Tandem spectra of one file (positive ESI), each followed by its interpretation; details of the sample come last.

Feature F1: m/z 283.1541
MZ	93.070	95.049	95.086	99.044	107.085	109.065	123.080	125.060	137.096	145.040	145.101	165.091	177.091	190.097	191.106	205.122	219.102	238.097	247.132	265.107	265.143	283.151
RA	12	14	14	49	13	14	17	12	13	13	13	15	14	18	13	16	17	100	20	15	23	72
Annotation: Neutral losses: H2O to 265.143, 2 H2O to 247.132, C6H10O4 to 137.096. By mass alone: 145.101 C11H13+, 137.096 C9H13O+, 125.060 C7H9O2+, 123.080 C8H11O+, 109.065 C7H9O+, 107.085 C8H11+, 99.044 C5H7O2+, 95.086 C7H11+, 95.049 C6H7O+, 93.070 C7H9+. Observed at 5.4 min.

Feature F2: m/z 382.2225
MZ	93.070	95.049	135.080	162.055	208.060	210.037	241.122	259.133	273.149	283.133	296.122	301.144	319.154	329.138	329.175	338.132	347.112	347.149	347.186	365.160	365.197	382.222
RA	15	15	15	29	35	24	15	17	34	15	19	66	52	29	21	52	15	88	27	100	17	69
ion	C7H9+	C6H7O+	C9H11O+	C9H8NO2+	C10H10NO4+	-	-	-	C17H21O3+	C18H19O3+ loss of C2H13NO3	-	C18H21O4+ loss of C2H11NO2	C18H23O5+ loss of C2H9NO	-	C20H25O4+ loss of 2 H2O + NH3	-	-	-	-	-	-	precursor
Annotation: Best ion formula, uncertain: C20H32NO6+. (p = 0.86). Observed at 5.6 min.

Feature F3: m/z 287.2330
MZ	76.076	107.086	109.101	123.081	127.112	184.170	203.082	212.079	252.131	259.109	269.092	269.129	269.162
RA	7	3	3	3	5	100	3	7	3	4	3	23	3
ion	C3H10NO+	-	-	-	C8H15O+	C11H22NO+	-	-	-	-	-	-	-
Annotation: Likely formula C15H30N2O3 ([M+H]+, ion C15H31N2O3+). (p = 0.83). Observed at 5.6 min.
Ranked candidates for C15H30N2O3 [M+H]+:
carboxymethyl-dimethyl-[3-(octanoylamino)propyl]azanium, CCCCCCCC(=O)NCCC[N+](C)(C)CC(=O)[O-], p=50%
not listed, p=50%

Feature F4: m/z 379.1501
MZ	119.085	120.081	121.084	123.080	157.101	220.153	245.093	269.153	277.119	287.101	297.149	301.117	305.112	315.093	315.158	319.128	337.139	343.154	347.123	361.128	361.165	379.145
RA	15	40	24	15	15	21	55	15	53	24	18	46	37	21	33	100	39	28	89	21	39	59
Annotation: Neutral losses: CH4O to 347.123, C2H2O to 337.139, C2H4O2 to 319.128. By mass alone: 157.101 C12H13+, 123.080 C8H11O+, 120.081 C8H10N+, 119.085 C9H11+. Possible markers: 120.081 (phenylalanine immonium). Observed at 5.3 min.

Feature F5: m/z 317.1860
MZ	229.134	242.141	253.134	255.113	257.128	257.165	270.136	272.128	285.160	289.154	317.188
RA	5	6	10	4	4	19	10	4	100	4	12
ion	C14H17N2O+ loss of C4H8O2	-	C16H17N2O+ loss of C2H8O2	-	-	C16H21N2O+ loss of C2H4O2	-	-	C17H21N2O2+ loss of CH4O	-	precursor
Annotation: [M+H]+ of C18H24N2O3; a weak lead is Amquinate, CCCc1cc2c(O)c(C(=O)OC)cnc2cc1N(CC)CC or something close to it. (p = 0.52). Observed at 5.4 min.
Ranked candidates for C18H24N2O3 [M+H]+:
Amquinate, CCCc1cc2c(O)c(C(=O)OC)cnc2cc1N(CC)CC, p=19%
CCC1=C(C)C(=O)NC1=Cc1[nH]c(C)c(C)c1CCC(=O)OC, p=8%
not listed, p=73%

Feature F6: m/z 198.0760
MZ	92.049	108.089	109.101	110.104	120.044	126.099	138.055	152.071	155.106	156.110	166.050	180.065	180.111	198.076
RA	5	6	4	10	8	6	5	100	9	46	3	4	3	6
ion	C6H6N+	-	-	-	C7H6NO+ loss of C2H6O3	-	C7H8NO2+ loss of C2H4O2	C8H10NO2+ loss of CH2O2	-	-	-	-	-	precursor
Annotation: Likely formula C9H11NO4 ([M+H]+, ion C9H12NO4+). (p = 0.82). Observed at 5.4 min.

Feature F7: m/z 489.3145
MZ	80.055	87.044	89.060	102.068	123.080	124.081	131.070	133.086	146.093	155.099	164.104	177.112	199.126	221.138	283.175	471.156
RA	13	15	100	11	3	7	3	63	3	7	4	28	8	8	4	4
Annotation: By mass alone: 133.086 C6H13O3+, 89.060 C4H9O2+, 87.044 C4H7O2+. Possible markers: 133.086 (polyethylene glycol unit), 89.060 (polyethylene glycol unit). Observed at 5.5 min.

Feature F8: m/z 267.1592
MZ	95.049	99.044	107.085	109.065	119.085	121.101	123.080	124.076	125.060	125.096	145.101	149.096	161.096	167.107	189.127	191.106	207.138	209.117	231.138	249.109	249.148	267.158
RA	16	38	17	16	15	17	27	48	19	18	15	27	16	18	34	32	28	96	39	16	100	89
ion	C6H7O+	C5H7O2+	C8H11+	C7H9O+	C9H11+	-	C8H11O+	-	C7H9O2+	C8H13O+	C11H13+	C10H13O+	C11H13O+	C10H15O2+	C13H17O+ loss of C2H6O3	C12H15O2+ loss of C3H8O2	C13H19O2+ loss of C2H4O2	C12H17O3+ loss of C3H6O	C15H19O2+ loss of 2 H2O	-	C15H21O3+ loss of H2O	precursor
Annotation: Likely formula C15H22O4 ([M+H]+, ion C15H23O4+). (p = 0.78). Observed at 5.5 min.

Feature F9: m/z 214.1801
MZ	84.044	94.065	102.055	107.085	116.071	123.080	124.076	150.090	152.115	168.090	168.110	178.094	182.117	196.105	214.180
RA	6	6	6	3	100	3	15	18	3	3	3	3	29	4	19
ion	C4H6NO+	C6H8N+	C4H8NO2+	-	C5H10NO2+ loss of C7H14	-	-	-	-	-	-	-	-	-	precursor
Annotation: Tentatively 1-heptan-2-ylpyrrolidine-2-carboxylic acid, CCCCCC(C)N1CCCC1C(=O)O (C12H23NO2, [M+H]+). (p = 0.55). Observed at 5.3 min.
Ranked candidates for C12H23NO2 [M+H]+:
1-heptan-2-ylpyrrolidine-2-carboxylic acid, CCCCCC(C)N1CCCC1C(=O)O, p=55%
not listed, p=45%

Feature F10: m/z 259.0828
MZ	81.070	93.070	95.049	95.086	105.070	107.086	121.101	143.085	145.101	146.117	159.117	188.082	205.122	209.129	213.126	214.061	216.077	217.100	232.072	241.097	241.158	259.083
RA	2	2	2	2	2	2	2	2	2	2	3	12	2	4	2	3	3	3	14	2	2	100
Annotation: Best ion formula, uncertain: C12H11N4O3+. A better scan would help confirm this. Observed at 5.4 min.

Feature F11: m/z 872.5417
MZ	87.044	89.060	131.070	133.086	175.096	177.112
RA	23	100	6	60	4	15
ion	C4H7O2+	C4H9O2+ (piece *CCOCCO)	C6H11O3+	C6H13O3+ (piece *CCOCCOCCO)	C8H15O4+	C8H17O4+ (piece *CCOCCOCCOCCO)
Annotation: [M+NH4]+ of C38H78O20, probably OCCOCCOCCOCCOCCOCCOCCOCCOCCOCCOCCOCCOCCOCCOCCOCCOCCOCCOCCO. (p = 0.73). Observed at 5.3 min.
Ranked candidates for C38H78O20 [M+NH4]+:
OCCOCCOCCOCCOCCOCCOCCOCCOCCOCCOCCOCCOCCOCCOCCOCCOCCOCCOCCO, p=73%
not listed, p=27%

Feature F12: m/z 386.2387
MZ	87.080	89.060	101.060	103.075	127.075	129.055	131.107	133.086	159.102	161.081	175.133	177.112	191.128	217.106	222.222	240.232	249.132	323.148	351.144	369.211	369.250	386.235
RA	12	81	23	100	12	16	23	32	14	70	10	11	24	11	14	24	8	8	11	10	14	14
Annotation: Tentative formulas, best first: C16H36NO9+ (score 0.72, explains 86%). If right, neutral C16H32O9, [M+NH4]+. Assuming C16H36NO9+: assigned ions: 369.211 C16H33O9+, 240.232 C15H30NO+, 222.222 C15H28N+, 191.128 C9H19O4+, 177.112 C8H17O4+, 175.133 C9H19O3+, 161.081 C7H13O4+, 159.102 C8H15O3+, 133.086 C6H13O3+, 131.107 C7H15O2+, 129.055 C6H9O3+, 127.075 C7H11O2+, 103.075 C5H11O2+, 101.060 C5H9O2+, 89.060 C4H9O2+, 87.080 C5H11O+. Observed at 5.4 min.

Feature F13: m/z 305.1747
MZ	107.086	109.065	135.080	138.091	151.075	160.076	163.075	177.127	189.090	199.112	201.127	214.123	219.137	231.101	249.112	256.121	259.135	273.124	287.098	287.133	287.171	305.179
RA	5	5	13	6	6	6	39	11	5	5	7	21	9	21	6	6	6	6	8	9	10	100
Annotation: Neutral losses: C4H8 to 249.112. By mass alone: 151.075 C9H11O2+, 138.091 C8H12NO+, 135.080 C9H11O+, 109.065 C7H9O+, 107.086 C8H11+. Observed at 5.3 min.

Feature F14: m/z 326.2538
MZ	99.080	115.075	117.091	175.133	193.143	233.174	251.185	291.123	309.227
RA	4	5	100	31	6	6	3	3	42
ion	C6H11O+	C6H11O2+	C6H13O2+	C9H19O3+	C9H21O4+	C12H25O4+ loss of C3H11NO2	-	-	C15H33O6+ loss of NH3
Annotation: [M+NH4]+ of C15H32O6; a weak lead is PPG (5), CC(O)COC(C)COC(C)COC(C)COC(C)CO or something close to it. Likely class: Organooxygen compounds. (p = 0.57). Observed at 5.5 min.
Ranked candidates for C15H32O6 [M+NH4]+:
PPG (5), CC(O)COC(C)COC(C)COC(C)COC(C)CO, p=33%
OCCCOCCCOCCCOCCCOCCCO, p=22%
CC(O)COCC(C)OCC(C)OCC(C)OCC(C)O (in silico), p=6%
CC(O)COC(C)COCC(C)OCC(C)OCC(C)O, p=4%
CC(O)COCC(C)OC(C)COCC(C)OC(C)CO, p=3%
not listed, p=32%

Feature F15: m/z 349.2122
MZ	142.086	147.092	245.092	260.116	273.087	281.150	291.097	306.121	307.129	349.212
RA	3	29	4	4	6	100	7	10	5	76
ion	-	C9H11N2+	-	-	-	C14H21N2O4+ loss of C5H8	-	-	-	precursor
Annotation: The ion is C19H29N2O4+. A better scan would help confirm this. (p = 0.97). Observed at 5.4 min.

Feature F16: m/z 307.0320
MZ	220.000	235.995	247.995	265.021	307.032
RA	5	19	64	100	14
ion	C9H6N3S2+ loss of C3H5NO2	C9H6N3OS2+ loss of C3H5NO	C10H6N3OS2+ loss of C2H5NO	C10H9N4OS2+ loss of C2H2O	precursor
Annotation: Best ion formula, uncertain: C12H11N4O2S2+. (p = 0.54). Observed at 5.4 min.

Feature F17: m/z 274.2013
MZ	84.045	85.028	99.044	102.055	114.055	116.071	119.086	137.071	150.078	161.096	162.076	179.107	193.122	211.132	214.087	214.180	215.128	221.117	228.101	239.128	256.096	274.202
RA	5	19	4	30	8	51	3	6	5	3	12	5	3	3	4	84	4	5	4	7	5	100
ion	C4H6NO+	C4H5O2+	C5H7O2+	C4H8NO2+	C5H8NO2+	C5H10NO2+	-	-	-	-	C6H12NO4+	C11H15O2+ loss of C3H13NO2	-	C12H19O3+ loss of C2H9NO	-	C12H24NO2+ loss of C2H4O2	C11H19O4+ loss of C3H9N	-	-	-	-	precursor
Annotation: Likely formula C14H27NO4 ([M+H]+, ion C14H28NO4+). Likely class: Carboxylic acids and derivatives. (p = 0.82). Observed at 5.4 min.
Ranked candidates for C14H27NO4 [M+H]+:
CCCCCC(CC)NC(C(=O)O)C(C)OC(C)=O, p=12%
not listed, p=88%

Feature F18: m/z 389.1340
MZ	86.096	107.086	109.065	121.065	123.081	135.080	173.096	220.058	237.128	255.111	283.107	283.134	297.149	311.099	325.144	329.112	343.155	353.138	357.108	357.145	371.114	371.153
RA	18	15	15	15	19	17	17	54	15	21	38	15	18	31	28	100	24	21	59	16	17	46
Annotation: Neutral losses: CH4O to 357.108, C2H4O2 to 329.112. By mass alone: 173.096 C12H13O+, 135.080 C9H11O+, 123.081 C8H11O+, 121.065 C8H9O+, 109.065 C7H9O+, 107.086 C8H11+, 86.096 C5H12N+. Possible markers: 86.096 (leucine or isoleucine immonium). Observed at 5.4 min.

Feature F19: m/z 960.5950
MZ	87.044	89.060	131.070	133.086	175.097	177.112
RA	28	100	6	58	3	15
ion	C4H7O2+	C4H9O2+ (piece *CCOCCO)	C6H11O3+	C6H13O3+ (piece *CCOCCOCCO)	-	C8H17O4+ (piece *CCOCCOCCOCCO)
Annotation: [M+NH4]+ of C42H86O22, probably OCCOCCOCCOCCOCCOCCOCCOCCOCCOCCOCCOCCOCCOCCOCCOCCOCCOCCOCCOCCOCCO. Likely class: Organooxygen compounds. (p = 0.77). Observed at 5.5 min.
Ranked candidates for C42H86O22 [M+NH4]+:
OCCOCCOCCOCCOCCOCCOCCOCCOCCOCCOCCOCCOCCOCCOCCOCCOCCOCCOCCOCCOCCO, p=77%
not listed, p=23%

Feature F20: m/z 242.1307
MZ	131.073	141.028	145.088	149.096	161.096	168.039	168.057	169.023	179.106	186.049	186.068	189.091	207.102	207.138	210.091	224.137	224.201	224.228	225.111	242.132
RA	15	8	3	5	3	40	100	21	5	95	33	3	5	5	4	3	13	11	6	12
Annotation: Tentatively threo-Dihydrobupropion, CC(NC(C)(C)C)C(O)c1cccc(Cl)c1 (C13H20ClNO, [M+H]+). Observed at 5.5 min.

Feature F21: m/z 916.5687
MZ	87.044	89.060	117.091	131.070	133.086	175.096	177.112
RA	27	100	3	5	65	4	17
ion	C4H7O2+	C4H9O2+ (piece *CCOCCO)	-	C6H11O3+	C6H13O3+ (piece *CCOCCOCCO)	-	C8H17O4+ (piece *CCOCCOCCOCCO)
Annotation: [M+NH4]+ of C40H82O21, probably OCCOCCOCCOCCOCCOCCOCCOCCOCCOCCOCCOCCOCCOCCOCCOCCOCCOCCOCCOCCO. Likely class: Organooxygen compounds. (p = 0.77). Observed at 5.4 min.
Ranked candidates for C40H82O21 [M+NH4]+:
OCCOCCOCCOCCOCCOCCOCCOCCOCCOCCOCCOCCOCCOCCOCCOCCOCCOCCOCCOCCO, p=77%
not listed, p=23%

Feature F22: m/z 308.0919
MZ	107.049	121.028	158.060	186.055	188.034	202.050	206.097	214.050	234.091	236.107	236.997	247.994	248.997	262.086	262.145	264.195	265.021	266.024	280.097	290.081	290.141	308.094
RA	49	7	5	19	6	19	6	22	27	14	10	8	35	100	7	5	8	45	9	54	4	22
ion	C7H7O+	C7H5O2+	C10H8NO+	C11H8NO2+	C10H6NO3+	C11H8NO3+	C15H12N+	C12H8NO3+ loss of C6H6O	C16H12NO+ loss of C2H2O3	C16H14NO+ loss of C2O3	-	-	-	C17H12NO2+ loss of CH2O2	-	-	-	-	C17H14NO3+ loss of CO	C18H12NO3+ loss of H2O	-	precursor
Annotation: Likely formula C18H13NO4 ([M+H]+, ion C18H14NO4+). A better scan would help confirm this. (p = 0.71). Observed at 5.4 min.

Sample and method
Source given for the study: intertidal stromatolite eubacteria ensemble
Mass spectrometer: Q Exactive
Extract: methanol (100%)
Setting: stromatolite barrage pool
Material: pool water (dissolved organic matter)
Method: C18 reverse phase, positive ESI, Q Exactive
Site: S10
Data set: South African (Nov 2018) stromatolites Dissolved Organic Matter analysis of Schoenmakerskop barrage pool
